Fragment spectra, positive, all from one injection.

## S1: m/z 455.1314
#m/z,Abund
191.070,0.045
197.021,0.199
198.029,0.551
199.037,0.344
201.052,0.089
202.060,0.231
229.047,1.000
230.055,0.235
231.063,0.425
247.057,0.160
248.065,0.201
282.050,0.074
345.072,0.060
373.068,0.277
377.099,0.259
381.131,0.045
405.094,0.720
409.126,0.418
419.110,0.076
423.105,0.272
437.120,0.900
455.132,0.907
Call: Best ion formula, uncertain: C22H24NaO9+. (p = 0.66). tR 250 s.
Peak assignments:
- 455.132 = C22H24NaO9+ precursor
- 437.120 = C22H22NaO8+ loss of H2O
- 423.105 = C21H20NaO8+ loss of CH4O
- 409.126 = C21H22NaO7+ loss of CH2O2
- 381.131 = C20H22NaO6+ loss of C2H2O3
- 377.099 = C20H18NaO6+ loss of C2H6O3
- 247.057 = C11H12NaO5+
- 231.063 = C11H12NaO4+
- 230.055 = C11H11NaO4+•
- 229.047 = C11H10NaO4+
- 202.060 = C10H11NaO3+•
- 201.052 = C10H10NaO3+
- 199.037 = C10H8NaO3+
- 198.029 = C10H7NaO3+•
- 197.021 = C10H6NaO3+
- 191.070 = C11H11O3+

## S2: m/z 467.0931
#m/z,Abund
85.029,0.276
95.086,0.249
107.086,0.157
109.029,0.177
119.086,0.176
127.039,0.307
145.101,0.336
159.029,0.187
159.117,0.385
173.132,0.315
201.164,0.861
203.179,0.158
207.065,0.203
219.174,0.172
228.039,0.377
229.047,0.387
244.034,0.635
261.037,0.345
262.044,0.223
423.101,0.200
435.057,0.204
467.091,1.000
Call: By mass alone: 173.132 C13H17+, 159.117 C12H15+, 145.101 C11H13+, 127.039 C6H7O3+, 119.086 C9H11+, 109.029 C6H5O2+, 107.086 C8H11+, 95.086 C7H11+, 85.029 C4H5O2+. Tentative formulas, best first: C20H23N2O7S2+ (score 0.10, explains 92%). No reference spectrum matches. tR 251 s.

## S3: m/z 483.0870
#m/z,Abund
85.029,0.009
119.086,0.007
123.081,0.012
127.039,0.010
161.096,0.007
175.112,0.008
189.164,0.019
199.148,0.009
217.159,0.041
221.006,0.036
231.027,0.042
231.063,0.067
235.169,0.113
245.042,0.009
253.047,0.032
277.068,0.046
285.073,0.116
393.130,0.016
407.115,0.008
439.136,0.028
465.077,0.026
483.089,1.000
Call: Neutral losses: H2O to 465.077. By mass alone: 127.039 C6H7O3+, 123.081 C8H11O+, 119.086 C9H11+, 85.029 C4H5O2+. Tentative formulas, best first: C15H25NaO14P+ (score 0.23, explains 91%). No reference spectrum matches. tR 251 s.

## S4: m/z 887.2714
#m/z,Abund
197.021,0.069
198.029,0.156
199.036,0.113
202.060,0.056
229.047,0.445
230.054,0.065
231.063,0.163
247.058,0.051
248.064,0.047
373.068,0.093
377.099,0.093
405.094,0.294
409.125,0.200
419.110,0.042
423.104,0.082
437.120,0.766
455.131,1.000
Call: Best ion formula, uncertain: C44H48NaO18+. (p = 0.70). tR 252 s.
Peak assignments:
- 455.131 = C22H24NaO9+
- 437.120 = C22H22NaO8+
- 419.110 = C22H20NaO7+
- 409.125 = C21H22NaO7+
- 405.094 = C21H18NaO7+
- 377.099 = C20H18NaO6+
- 373.068 = C20H14NaO6+
- 247.058 = C11H12NaO5+
- 231.063 = C11H12NaO4+
- 229.047 = C11H10NaO4+
- 199.036 = C10H8NaO3+
- 198.029 = C10H7NaO3+•
- 197.021 = C10H6NaO3+

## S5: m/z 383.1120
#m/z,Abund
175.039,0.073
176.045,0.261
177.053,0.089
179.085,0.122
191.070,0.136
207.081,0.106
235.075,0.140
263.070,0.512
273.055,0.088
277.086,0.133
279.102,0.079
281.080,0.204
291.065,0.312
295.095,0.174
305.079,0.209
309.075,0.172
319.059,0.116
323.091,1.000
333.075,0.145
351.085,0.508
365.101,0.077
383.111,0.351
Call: Ion formula C21H19O7+; adduct and structure open. tR 253 s.

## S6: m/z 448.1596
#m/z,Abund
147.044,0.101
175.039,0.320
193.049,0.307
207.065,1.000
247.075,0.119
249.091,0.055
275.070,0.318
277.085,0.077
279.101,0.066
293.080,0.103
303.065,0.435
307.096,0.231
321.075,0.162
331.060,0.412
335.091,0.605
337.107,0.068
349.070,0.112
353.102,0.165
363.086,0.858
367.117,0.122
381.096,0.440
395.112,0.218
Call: Best ion formula, uncertain: C22H26NO9+. Another ion of the same compound would help confirm this. (p = 0.72). tR 254 s.
Peak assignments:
- 395.112 = C22H19O7+ loss of 2 H2O + NH3
- 381.096 = C21H17O7+ loss of CH9NO2
- 367.117 = C21H19O6+ loss of CH7NO3
- 363.086 = C21H15O6+ loss of CH11NO3
- 353.102 = C20H17O6+ loss of C2H9NO3
- 337.107 = C20H17O5+
- 335.091 = C20H15O5+
- 331.060 = C20H11O5+
- 307.096 = C19H15O4+
- 303.065 = C19H11O4+
- 279.101 = C18H15O3+
- 249.091 = C17H13O2+
- 207.065 = C11H11O4+
- 193.049 = C10H9O4+
- 175.039 = C10H7O3+
- 147.044 = C9H7O2+

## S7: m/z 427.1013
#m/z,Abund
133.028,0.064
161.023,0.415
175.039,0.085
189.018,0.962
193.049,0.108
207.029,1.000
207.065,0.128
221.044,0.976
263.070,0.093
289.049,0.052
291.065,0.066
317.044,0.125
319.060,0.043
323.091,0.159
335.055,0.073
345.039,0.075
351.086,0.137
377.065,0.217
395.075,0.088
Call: Tentative formulas, best first: C14H23N2O11S+ (score 0.75, explains 100%). The first would be C14H22N2O11S as [M+H]+. If C14H23N2O11S+: peaks explained: 395.075 C13H19N2O10S+, 377.065 C13H17N2O9S+, 351.086 C12H19N2O8S+, 345.039 C12H13N2O8S+, 335.055 C11H15N2O8S+, 323.091 C11H19N2O7S+, 319.060 C11H15N2O7S+, 317.044 C11H13N2O7S+, 291.065 C10H15N2O6S+, 289.049 C10H13N2O6S+, 263.070 C9H15N2O5S+, 221.044 C11H9O5+, 207.065 C11H11O4+, 207.029 C10H7O5+, 193.049 C10H9O4+, 175.039 C10H7O3+, 161.023 C9H5O3+, 133.028 C8H5O2+. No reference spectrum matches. tR 257 s.

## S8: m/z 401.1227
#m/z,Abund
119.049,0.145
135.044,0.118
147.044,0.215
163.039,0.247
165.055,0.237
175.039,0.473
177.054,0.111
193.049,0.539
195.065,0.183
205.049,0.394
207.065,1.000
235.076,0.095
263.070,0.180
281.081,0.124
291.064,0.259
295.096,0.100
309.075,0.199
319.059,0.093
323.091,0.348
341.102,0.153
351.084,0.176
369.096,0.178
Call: Likely formula C21H20O8 ([M+H]+, ion C21H21O8+). (p = 0.73). tR 258 s.
Peak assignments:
- 341.102 = C19H17O6+ loss of C2H4O2
- 309.075 = C18H13O5+ loss of C3H8O3
- 295.096 = C18H15O4+
- 281.081 = C17H13O4+
- 263.070 = C17H11O3+
- 235.076 = C16H11O2+
- 207.065 = C11H11O4+
- 205.049 = C11H9O4+
- 195.065 = C10H11O4+
- 193.049 = C10H9O4+
- 177.054 = C10H9O3+
- 175.039 = C10H7O3+
- 165.055 = C9H9O3+
- 163.039 = C9H7O3+
- 147.044 = C9H7O2+
- 135.044 = C8H7O2+
- 119.049 = C8H7O+

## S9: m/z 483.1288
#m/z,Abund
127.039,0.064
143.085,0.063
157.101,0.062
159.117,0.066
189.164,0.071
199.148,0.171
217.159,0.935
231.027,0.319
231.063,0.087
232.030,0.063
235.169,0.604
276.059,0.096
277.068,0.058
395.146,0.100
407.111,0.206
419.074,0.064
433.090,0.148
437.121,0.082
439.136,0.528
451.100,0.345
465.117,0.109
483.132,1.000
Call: By mass alone: 159.117 C12H15+, 157.101 C12H13+, 143.085 C11H11+, 127.039 C6H7O3+. No formula scored well. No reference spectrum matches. tR 258 s.

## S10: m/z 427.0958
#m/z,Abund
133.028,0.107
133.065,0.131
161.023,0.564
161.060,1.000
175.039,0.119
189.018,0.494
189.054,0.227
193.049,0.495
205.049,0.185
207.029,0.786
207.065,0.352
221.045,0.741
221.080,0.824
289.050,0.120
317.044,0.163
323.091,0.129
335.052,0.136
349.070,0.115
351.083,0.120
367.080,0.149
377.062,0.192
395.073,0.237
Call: Likely calcium adduct ion: CaC14H27O10S+. (p = 0.64). tR 259 s.

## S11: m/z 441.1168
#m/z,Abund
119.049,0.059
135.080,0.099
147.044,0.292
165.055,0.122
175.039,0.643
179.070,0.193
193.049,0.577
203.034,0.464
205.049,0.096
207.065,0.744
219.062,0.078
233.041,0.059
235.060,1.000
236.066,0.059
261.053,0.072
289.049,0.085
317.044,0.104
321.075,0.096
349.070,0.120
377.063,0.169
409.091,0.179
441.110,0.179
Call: Best ion formula, uncertain: C23H21O9+. The call may need more than this one scan. (p = 0.56). tR 259 s.
Peak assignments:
- 409.091 = C22H17O8+ loss of CH4O
- 349.070 = C20H13O6+ loss of C3H8O3
- 321.075 = C19H13O5+
- 235.060 = C12H11O5+
- 207.065 = C11H11O4+
- 205.049 = C11H9O4+
- 203.034 = C11H7O4+
- 193.049 = C10H9O4+
- 179.070 = C10H11O3+
- 175.039 = C10H7O3+
- 165.055 = C9H9O3+
- 147.044 = C9H7O2+
- 135.080 = C9H11O+
- 119.049 = C8H7O+

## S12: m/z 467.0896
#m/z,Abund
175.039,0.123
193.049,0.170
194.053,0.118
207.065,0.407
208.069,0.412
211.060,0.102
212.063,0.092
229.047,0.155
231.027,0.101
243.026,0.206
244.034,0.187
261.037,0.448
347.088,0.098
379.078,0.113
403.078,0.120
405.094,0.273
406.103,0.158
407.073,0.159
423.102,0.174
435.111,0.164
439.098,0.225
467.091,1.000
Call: Neutral losses: CO2 to 423.102. No formula scored well. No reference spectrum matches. tR 259 s.

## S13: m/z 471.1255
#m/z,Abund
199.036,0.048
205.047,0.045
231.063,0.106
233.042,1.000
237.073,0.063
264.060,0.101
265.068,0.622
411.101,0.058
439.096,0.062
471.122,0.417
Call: Best ion formula, uncertain: C22H24NaO10+. Another ion of the same compound would help confirm this. (p = 0.64). tR 261 s.
Peak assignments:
- 471.122 = C22H24NaO10+ precursor
- 265.068 = C11H14NaO6+
- 264.060 = C11H13NaO6+•
- 237.073 = C10H14NaO5+
- 233.042 = C10H10NaO5+
- 231.063 = C11H12NaO4+
- 205.047 = C9H10NaO4+
- 199.036 = C10H8NaO3+

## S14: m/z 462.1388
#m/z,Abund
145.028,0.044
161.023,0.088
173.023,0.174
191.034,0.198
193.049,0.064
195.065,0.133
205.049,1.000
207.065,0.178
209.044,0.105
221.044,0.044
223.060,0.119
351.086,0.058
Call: Likely metal adduct ion. (p = 0.60). tR 261 s.

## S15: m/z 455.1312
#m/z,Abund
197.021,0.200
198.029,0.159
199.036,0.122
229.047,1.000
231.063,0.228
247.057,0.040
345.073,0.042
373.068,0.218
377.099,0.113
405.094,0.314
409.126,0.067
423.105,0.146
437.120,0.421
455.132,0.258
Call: Best ion formula, uncertain: C22H24NaO9+. (p = 0.66). tR 261 s.
Peak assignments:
- 455.132 = C22H24NaO9+ precursor
- 437.120 = C22H22NaO8+ loss of H2O
- 423.105 = C21H20NaO8+ loss of CH4O
- 409.126 = C21H22NaO7+ loss of CH2O2
- 377.099 = C20H18NaO6+ loss of C2H6O3
- 231.063 = C11H12NaO4+
- 229.047 = C11H10NaO4+
- 199.036 = C10H8NaO3+
- 198.029 = C10H7NaO3+•
- 197.021 = C10H6NaO3+

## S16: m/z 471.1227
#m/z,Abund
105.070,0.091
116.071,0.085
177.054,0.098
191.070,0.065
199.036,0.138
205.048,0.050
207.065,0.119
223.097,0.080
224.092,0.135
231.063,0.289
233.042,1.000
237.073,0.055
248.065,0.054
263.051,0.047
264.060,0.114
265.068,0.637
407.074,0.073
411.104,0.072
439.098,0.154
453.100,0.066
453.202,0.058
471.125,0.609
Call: Neutral losses: CH4O to 439.098. By mass alone: 116.071 C5H10NO2+, 105.070 C8H9+. No formula scored well. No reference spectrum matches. tR 262 s.

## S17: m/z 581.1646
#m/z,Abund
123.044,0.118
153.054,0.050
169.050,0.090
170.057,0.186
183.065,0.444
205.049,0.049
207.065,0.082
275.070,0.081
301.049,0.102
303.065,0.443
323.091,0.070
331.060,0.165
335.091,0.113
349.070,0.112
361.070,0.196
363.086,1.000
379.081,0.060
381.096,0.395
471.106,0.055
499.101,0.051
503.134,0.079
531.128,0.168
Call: Best ion formula, uncertain: C30H29O12+. (p = 0.74). tR 262 s.
Peak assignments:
- 531.128 = C29H23O10+ loss of CH6O2
- 503.134 = C28H23O9+ loss of C2H6O3
- 381.096 = C21H17O7+
- 379.081 = C21H15O7+
- 363.086 = C21H15O6+
- 331.060 = C20H11O5+
- 323.091 = C19H15O5+
- 303.065 = C19H11O4+
- 275.070 = C18H11O3+
- 207.065 = C11H11O4+
- 205.049 = C11H9O4+
- 183.065 = C9H11O4+
- 170.057 = C8H10O4+•
- 169.050 = C8H9O4+
- 153.054 = C8H9O3+
- 123.044 = C7H7O2+

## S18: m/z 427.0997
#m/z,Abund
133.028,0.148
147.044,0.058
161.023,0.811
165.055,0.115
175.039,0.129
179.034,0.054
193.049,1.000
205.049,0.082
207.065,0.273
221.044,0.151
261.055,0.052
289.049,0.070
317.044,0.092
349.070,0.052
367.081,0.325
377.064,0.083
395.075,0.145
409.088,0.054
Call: Neutral losses: CH4O to 395.075, C2H4O2 to 367.081. Tentative formulas, best first: C20H20NaO9+ (score 0.76, explains 97%). The first would be C20H20O9 as [M+Na]+. If C20H20NaO9+: peaks explained: 395.075 C19H16NaO8+, 261.055 C17H9O3+, 221.044 C11H9O5+, 207.065 C11H11O4+, 205.049 C11H9O4+, 193.049 C10H9O4+, 179.034 C9H7O4+, 175.039 C10H7O3+, 165.055 C9H9O3+, 161.023 C9H5O3+, 147.044 C9H7O2+, 133.028 C8H5O2+. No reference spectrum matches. tR 262 s.

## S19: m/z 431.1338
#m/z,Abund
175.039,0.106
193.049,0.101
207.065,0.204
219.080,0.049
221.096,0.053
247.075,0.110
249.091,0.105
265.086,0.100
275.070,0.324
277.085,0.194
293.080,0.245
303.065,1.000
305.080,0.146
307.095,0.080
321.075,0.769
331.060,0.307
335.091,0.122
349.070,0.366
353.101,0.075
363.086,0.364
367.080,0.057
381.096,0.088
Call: Likely formula C22H22O9 ([M+H]+, ion C22H23O9+). (p = 0.75). tR 263 s.
Peak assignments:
- 381.096 = C21H17O7+ loss of CH6O2
- 363.086 = C21H15O6+ loss of CH8O3
- 353.101 = C20H17O6+ loss of C2H6O3
- 349.070 = C20H13O6+ loss of C2H10O3
- 331.060 = C20H11O5+
- 321.075 = C19H13O5+
- 305.080 = C19H13O4+
- 303.065 = C19H11O4+
- 293.080 = C18H13O4+
- 277.085 = C18H13O3+
- 265.086 = C17H13O3+
- 249.091 = C17H13O2+
- 247.075 = C17H11O2+
- 221.096 = C16H13O+
- 219.080 = C16H11O+
- 207.065 = C11H11O4+
- 193.049 = C10H9O4+
- 175.039 = C10H7O3+

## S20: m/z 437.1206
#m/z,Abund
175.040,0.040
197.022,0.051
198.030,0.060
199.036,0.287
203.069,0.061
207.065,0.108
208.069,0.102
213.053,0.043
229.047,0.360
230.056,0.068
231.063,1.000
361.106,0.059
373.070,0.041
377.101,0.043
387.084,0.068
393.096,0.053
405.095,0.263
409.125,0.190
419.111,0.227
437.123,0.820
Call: Likely formula C22H22O8 ([M+Na]+, ion C22H22NaO8+). (p = 0.85). tR 264 s.
Peak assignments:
- 437.123 = C22H22NaO8+ precursor
- 419.111 = C22H20NaO7+ loss of H2O
- 409.125 = C21H22NaO7+ loss of CO
- 405.095 = C21H18NaO7+ loss of CH4O
- 393.096 = C20H18NaO7+ loss of C2H4O
- 377.101 = C20H18NaO6+ loss of C2H4O2
- 361.106 = C20H18NaO5+ loss of C2H4O3
- 231.063 = C11H12NaO4+
- 229.047 = C11H10NaO4+
- 213.053 = C11H10NaO3+
- 207.065 = C11H11O4+
- 203.069 = C10H12NaO3+
- 199.036 = C10H8NaO3+
- 197.022 = C10H6NaO3+
- 175.040 = C10H7O3+

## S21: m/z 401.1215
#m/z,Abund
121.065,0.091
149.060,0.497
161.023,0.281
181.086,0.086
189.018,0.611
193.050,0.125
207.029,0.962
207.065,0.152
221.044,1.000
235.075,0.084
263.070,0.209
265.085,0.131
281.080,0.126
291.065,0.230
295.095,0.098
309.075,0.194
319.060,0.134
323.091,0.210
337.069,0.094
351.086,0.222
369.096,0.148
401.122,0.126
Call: Likely calcium adduct ion: CaC13H26N2O8Na+. (p = 0.53). tR 265 s.

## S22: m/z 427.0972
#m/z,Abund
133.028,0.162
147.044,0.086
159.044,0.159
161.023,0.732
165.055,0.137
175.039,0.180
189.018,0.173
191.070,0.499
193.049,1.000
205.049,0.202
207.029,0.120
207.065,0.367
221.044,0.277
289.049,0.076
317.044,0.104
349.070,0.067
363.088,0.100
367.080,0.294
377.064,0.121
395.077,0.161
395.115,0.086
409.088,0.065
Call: Tentative formulas, best first: C26H16FO5+ (score 0.15, explains 80%). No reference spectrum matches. tR 267 s.

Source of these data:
Organism: Stachytarpheta cayennensis
MS platform: Q Exactive
Material: plant
Extract: methanol-water (4:1)
Method: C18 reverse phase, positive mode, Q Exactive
Latitude and longitude as deposited: 21.64 N, 158.05 W
Data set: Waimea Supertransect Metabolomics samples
